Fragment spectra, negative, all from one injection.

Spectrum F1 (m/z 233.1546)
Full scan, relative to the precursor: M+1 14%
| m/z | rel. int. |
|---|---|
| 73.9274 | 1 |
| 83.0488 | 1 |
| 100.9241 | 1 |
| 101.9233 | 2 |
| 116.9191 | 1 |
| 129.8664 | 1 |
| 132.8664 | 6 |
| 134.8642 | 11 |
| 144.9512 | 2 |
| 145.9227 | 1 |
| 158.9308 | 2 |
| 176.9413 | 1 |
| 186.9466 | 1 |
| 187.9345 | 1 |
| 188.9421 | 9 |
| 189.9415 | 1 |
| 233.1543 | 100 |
Reads as inorganic or metal-containing ion. A better scan would help confirm this. (p = 0.78). Elutes at 5 s. Collision energy 21.5.

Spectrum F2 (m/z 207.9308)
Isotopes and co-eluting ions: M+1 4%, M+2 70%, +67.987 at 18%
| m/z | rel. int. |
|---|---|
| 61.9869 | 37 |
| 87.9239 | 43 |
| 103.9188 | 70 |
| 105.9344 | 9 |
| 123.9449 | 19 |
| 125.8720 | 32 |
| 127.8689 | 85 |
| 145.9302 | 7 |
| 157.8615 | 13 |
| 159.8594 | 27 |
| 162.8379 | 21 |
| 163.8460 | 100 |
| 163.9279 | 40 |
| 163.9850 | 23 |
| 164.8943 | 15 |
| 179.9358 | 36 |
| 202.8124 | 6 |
Reads as inorganic or metal-containing ion. (p = 0.80). Elutes at 5 s. Collision energy 21.5.

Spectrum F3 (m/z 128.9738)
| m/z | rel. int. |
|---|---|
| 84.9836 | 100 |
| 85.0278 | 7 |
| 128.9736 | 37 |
Reads as inorganic or metal-containing ion. (p = 0.80). Elutes at 5 s. Collision energy 21.5.

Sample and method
Species: Solanum lycopersicum
Mass spectrometer: Thermo Q Exactive Plus Orbitrap
Extract: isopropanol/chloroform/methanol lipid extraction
Method: C30 reversed phase, negative mode
Treatment: hypoxia (48 h waterlogging)
Material: roots
Strain: Moneymaker
Sample metadata: chromatography: Reversed phase; Thermo Accucore C30 (150 x 2.1mm,2.6um)
Title: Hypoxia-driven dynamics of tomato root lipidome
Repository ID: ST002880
